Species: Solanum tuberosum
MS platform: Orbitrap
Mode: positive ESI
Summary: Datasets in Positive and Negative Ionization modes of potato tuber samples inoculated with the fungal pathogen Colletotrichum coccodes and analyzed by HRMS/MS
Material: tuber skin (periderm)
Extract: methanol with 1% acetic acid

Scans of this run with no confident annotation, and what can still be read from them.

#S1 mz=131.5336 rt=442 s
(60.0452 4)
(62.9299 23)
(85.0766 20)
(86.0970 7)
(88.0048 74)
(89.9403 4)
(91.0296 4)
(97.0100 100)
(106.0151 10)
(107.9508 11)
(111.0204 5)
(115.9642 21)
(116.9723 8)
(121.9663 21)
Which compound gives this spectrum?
Unknown.

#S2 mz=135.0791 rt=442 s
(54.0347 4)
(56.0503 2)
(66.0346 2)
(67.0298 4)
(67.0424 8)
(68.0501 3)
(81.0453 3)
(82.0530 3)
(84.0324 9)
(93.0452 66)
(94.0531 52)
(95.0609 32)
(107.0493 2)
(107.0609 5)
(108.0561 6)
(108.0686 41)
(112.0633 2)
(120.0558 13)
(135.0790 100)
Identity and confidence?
Mass differences fit HCN to 108.0686. Low-mass fragments fit 95.0609 C5H7N2+, 68.0501 C4H6N+, 67.0298 C3H3N2+.

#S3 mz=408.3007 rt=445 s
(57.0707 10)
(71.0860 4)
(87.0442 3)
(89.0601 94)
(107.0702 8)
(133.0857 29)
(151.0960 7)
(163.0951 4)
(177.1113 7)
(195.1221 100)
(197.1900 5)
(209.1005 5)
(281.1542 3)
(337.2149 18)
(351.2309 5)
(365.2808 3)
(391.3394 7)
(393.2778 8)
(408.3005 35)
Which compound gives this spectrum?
Low-mass fragments fit 107.0702 C4H11O3+, 89.0601 C4H9O2+, 57.0707 C4H9+.

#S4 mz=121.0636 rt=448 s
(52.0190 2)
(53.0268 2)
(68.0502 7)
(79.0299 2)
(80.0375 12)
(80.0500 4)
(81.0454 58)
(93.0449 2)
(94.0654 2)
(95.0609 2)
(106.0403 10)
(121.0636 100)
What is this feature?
Low-mass fragments fit 81.0454 C4H5N2+, 80.0500 C5H6N+, 68.0502 C4H6N+.

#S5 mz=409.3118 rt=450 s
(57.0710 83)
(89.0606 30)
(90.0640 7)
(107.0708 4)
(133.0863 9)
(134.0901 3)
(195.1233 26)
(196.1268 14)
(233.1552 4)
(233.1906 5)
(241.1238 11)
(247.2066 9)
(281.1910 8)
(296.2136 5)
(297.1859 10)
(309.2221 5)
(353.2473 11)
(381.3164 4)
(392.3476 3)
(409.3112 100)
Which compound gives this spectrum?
Tentatively CC(C)(C)C1=CC(=C2C=C(C(C)(C)C)C(=O)C(C(C)(C)C)=C2)C=C(C(C)(C)C)C1=O (C28H40O2, [M+H]+). Likely class: Prenol lipids.
Chance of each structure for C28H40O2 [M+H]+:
- 0.65 CC(C)(C)C1=CC(=C2C=C(C(C)(C)C)C(=O)C(C(C)(C)C)=C2)C=C(C(C)(C)C)C1=O
- 0.35 other
Assigned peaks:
- 57.0710: C4H9+
- 233.1552: C15H21O2+
- 233.1906: C16H25O+
- 241.1238: C16H17O2+
- 247.2066: C17H27O+
- 281.1910: C20H25O+
- 297.1859: C20H25O2+
- 309.2221: C22H29O+
- 353.2473: C24H33O2+ loss of C4H8
- 381.3164: C27H41O+ loss of CO
- 409.3112: C28H41O2+ precursor

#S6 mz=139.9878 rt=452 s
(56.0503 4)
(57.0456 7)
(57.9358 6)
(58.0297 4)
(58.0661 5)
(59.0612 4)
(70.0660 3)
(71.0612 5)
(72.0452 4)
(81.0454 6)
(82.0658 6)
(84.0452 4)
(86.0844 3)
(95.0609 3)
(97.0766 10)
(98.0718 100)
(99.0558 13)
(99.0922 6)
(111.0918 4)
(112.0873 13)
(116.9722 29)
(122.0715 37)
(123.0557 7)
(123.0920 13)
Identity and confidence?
Unknown.

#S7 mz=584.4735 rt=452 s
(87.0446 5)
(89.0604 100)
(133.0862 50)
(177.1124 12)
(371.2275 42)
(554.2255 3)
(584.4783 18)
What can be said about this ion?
[M+NH4]+ of C30H62O9; a weak lead is CCCCCCCCCCCCCCOCCOCCOCCOCCOCCOCCOCCOCCO or something close to it. Likely class: Organooxygen compounds.
Chance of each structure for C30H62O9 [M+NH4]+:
- 0.59 CCCCCCCCCCCCCCOCCOCCOCCOCCOCCOCCOCCOCCO
- 0.41 other
Assigned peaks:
- 87.0446: C4H7O2+
- 89.0604: C4H9O2+
- 133.0862: C6H13O3+
- 177.1124: C8H17O4+
- 371.2275: C16H35O9+
- 584.4783: C30H66NO9+ precursor

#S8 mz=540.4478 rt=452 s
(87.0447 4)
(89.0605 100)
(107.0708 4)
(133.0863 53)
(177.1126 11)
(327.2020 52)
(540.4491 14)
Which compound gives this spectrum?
[M+NH4]+ of C28H58O8; a weak lead is CCCCCCCCCCCCCCOCCOCCOCCOCCOCCOCCOCCO or something close to it. Likely class: Organooxygen compounds.
Chance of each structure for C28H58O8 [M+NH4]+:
- 0.61 CCCCCCCCCCCCCCOCCOCCOCCOCCOCCOCCOCCO
- 0.39 other
Assigned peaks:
- 327.2020: C14H31O8+
- 540.4491: C28H62NO8+ precursor

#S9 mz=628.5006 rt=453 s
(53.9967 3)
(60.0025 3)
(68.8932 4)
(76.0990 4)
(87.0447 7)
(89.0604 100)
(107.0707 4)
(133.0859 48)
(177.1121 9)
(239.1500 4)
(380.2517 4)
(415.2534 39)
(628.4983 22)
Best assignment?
[M+NH4]+ of C32H66O10; a weak lead is CCCCCCCCCCCCCCOCCOCCOCCOCCOCCOCCOCCOCCOCCO or something close to it. Likely class: Organooxygen compounds.
Chance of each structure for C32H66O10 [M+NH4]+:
- 0.65 CCCCCCCCCCCCCCOCCOCCOCCOCCOCCOCCOCCOCCOCCO
- 0.35 other
Assigned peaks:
- 87.0447: C4H7O2+
- 89.0604: C4H9O2+
- 133.0859: C6H13O3+
- 177.1121: C8H17O4+
- 415.2534: C18H39O10+
- 628.4983: C32H70NO10+ precursor

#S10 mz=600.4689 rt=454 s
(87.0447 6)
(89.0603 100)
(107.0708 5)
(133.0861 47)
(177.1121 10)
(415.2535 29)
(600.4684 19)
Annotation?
Likely Polidocanol, CCCCCCCCCCCCOCCOCCOCCOCCOCCOCCOCCOCCOCCO or a close isomer (C30H62O10, [M+NH4]+). Likely class: Organooxygen compounds.
Chance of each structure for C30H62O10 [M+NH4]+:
- 0.86 Polidocanol, CCCCCCCCCCCCOCCOCCOCCOCCOCCOCCOCCOCCOCCO
- 0.14 other
Assigned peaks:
- 87.0447: C4H7O2+
- 89.0603: C4H9O2+
- 107.0708: C4H11O3+
- 133.0861: C6H13O3+
- 177.1121: C8H17O4+
- 415.2535: C18H39O10+
- 600.4684: C30H66NO10+ precursor

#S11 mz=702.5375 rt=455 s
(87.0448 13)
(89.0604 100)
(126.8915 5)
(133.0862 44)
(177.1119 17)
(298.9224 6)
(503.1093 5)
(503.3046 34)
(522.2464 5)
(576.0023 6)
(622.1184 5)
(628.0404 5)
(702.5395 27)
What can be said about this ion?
Ion C35H76NO12+, likely [M+NH4]+ of C35H72O12; structure open. Likely class: Organooxygen compounds.
Chance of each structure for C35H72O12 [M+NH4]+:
- 0.46 CCCCCCCCCCCCCOCCOCCOCCOCCOCCOCCOCCOCCOCCOCCOCCO
- 0.04 CC(C)CCCCCCCCCCOCCOCCOCCOCCOCCOCCOCCOCCOCCOCCOCCO
- 0.50 other
Assigned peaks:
- 87.0448: C4H7O2+
- 89.0604: C4H9O2+
- 133.0862: C6H13O3+
- 177.1119: C8H17O4+
- 503.3046: C22H47O12+
- 702.5395: C35H76NO12+ precursor

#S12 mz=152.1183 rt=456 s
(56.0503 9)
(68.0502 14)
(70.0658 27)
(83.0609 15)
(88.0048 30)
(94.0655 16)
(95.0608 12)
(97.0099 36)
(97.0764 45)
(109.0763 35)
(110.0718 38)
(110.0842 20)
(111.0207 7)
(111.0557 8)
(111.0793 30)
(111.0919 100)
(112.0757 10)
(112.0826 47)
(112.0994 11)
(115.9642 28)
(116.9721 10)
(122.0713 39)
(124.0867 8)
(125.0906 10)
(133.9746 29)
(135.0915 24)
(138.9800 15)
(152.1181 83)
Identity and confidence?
Tentative composition C8H14N3+.
Assigned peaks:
- 56.0503: C3H6N+ loss of C5H8N2
- 68.0502: C4H6N+ loss of C4H8N2
- 70.0658: C4H8N+ loss of C4H6N2
- 83.0609: C4H7N2+ loss of C4H7N
- 94.0655: C6H8N+ loss of C2H6N2
- 95.0608: C5H7N2+ loss of C3H7N
- 97.0764: C5H9N2+ loss of C3H5N
- 109.0763: C6H9N2+ loss of C2H5N
- 110.0718: C5H8N3+ loss of C3H6
- 111.0919: C6H11N2+ loss of C2H3N
- 122.0713: C6H8N3+ loss of C2H6
- 124.0867: C6H10N3+ loss of C2H4
- 135.0915: C8H11N2+ loss of NH3
- 152.1181: C8H14N3+ precursor

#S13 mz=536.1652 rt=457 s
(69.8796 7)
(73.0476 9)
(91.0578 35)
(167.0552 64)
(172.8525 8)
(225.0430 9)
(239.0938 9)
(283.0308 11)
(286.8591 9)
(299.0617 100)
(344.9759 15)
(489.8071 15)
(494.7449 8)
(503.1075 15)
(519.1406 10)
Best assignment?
Likely siloxane background ion.

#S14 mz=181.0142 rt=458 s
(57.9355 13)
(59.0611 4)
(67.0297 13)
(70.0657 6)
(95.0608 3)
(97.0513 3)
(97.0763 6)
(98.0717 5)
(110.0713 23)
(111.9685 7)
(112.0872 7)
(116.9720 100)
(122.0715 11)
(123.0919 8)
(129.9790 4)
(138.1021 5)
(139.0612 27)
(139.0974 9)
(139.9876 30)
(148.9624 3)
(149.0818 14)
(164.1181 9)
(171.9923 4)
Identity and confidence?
Probably not a sample metabolite as such: nickel adduct ion, NiC6H9N3+.

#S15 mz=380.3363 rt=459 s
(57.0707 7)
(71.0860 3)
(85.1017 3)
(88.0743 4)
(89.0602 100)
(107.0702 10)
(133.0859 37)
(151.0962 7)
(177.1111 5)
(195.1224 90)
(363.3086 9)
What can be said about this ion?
[M+NH4]+ of C20H42O5; a weak lead is 3,6,9,12-Tetraoxatetracosan-1-ol, CCCCCCCCCCCCOCCOCCOCCOCCO or something close to it. Likely class: Organooxygen compounds.
Chance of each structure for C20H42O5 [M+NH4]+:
- 0.69 3,6,9,12-Tetraoxatetracosan-1-ol, CCCCCCCCCCCCOCCOCCOCCOCCO
- 0.09 2-[2-[2-(2-dodecan-2-yloxyethoxy)ethoxy]ethoxy]ethanol, CCCCCCCCCCC(C)OCCOCCOCCOCCO
- 0.06 2-[2-[2-(2-dodecan-3-yloxyethoxy)ethoxy]ethoxy]ethanol, CCCCCCCCCC(CC)OCCOCCOCCOCCO
- 0.16 other
Assigned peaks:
- 57.0707: C4H9+
- 107.0702: C4H11O3+
- 151.0962: C6H15O4+
- 195.1224: C8H19O5+
